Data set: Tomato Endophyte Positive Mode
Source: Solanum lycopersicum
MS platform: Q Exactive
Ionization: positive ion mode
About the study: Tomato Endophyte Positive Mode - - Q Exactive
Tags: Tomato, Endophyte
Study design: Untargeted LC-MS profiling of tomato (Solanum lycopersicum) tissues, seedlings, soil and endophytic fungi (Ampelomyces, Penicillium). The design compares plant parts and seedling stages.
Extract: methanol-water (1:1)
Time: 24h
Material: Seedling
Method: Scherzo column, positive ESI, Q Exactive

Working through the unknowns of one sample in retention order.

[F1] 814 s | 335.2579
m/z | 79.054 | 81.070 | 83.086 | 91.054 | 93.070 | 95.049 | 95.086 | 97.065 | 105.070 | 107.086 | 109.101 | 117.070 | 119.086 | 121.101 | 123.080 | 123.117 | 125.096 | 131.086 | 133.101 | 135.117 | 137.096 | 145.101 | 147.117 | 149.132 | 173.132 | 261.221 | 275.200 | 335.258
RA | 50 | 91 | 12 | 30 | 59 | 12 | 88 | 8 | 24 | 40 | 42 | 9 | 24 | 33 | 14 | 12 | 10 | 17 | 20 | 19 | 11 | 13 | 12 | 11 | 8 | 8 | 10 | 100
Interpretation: Tentatively the lipid MG 18:3 (C21H36O4, [M+H-H2O]+). Confidence 0.68.
Fragment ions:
- 335.258: C21H35O3+ precursor
- 275.200: C18H27O2+ (C3H8O lost)
- 261.221: C18H29O+ (C3H6O2 lost)
- 173.132: C13H17+
- 149.132: C11H17+
- 147.117: C11H15+
- 145.101: C11H13+
- 137.096: C9H13O+
- 135.117: C10H15+
- 133.101: C10H13+
- 131.086: C10H11+
- 125.096: C8H13O+
- 123.117: C9H15+
- 123.080: C8H11O+
- 121.101: C9H13+
- 119.086: C9H11+
- 117.070: C9H9+
- 109.101: C8H13+
- 107.086: C8H11+
- 105.070: C8H9+
- 97.065: C6H9O+
- 95.086: C7H11+
- 95.049: C6H7O+
- 93.070: C7H9+
- 91.054: C7H7+
- 83.086: C6H11+
- 81.070: C6H9+
- 79.054: C6H7+

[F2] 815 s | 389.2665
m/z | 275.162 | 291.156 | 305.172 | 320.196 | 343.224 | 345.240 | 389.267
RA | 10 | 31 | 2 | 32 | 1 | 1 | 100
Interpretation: Likely formula C22H38O4 ([M+Na]+, ion C22H38NaO4+). Confidence 0.83.
Fragment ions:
- 389.267: C22H38NaO4+ precursor
- 305.172: C16H26NaO4+ (C6H12 lost)
- 291.156: C15H24NaO4+ (C7H14 lost)
- 275.162: C15H24NaO3+

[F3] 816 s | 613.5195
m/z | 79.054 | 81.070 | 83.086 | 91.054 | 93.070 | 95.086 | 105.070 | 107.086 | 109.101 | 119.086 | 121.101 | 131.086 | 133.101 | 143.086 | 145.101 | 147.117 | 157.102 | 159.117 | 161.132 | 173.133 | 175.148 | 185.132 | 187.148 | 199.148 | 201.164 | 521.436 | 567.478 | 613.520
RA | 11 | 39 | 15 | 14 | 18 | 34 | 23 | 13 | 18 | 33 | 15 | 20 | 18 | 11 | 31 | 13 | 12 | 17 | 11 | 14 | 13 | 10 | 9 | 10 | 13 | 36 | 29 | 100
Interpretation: Tentatively the lipid FA 18:3 ethyl ester (C20H34O2, [2M+H]+). This ion alone may not settle the call. Confidence 0.58.
Fragment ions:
- 613.520: C40H69O4+ precursor
- 567.478: C38H63O3+ (C2H6O lost)
- 201.164: C15H21+
- 199.148: C15H19+
- 187.148: C14H19+
- 185.132: C14H17+
- 175.148: C13H19+
- 173.133: C13H17+
- 161.132: C12H17+
- 159.117: C12H15+
- 157.102: C12H13+
- 147.117: C11H15+
- 145.101: C11H13+
- 143.086: C11H11+
- 133.101: C10H13+
- 131.086: C10H11+
- 121.101: C9H13+
- 119.086: C9H11+
- 109.101: C8H13+
- 107.086: C8H11+
- 105.070: C8H9+
- 95.086: C7H11+
- 93.070: C7H9+
- 91.054: C7H7+
- 83.086: C6H11+
- 81.070: C6H9+
- 79.054: C6H7+
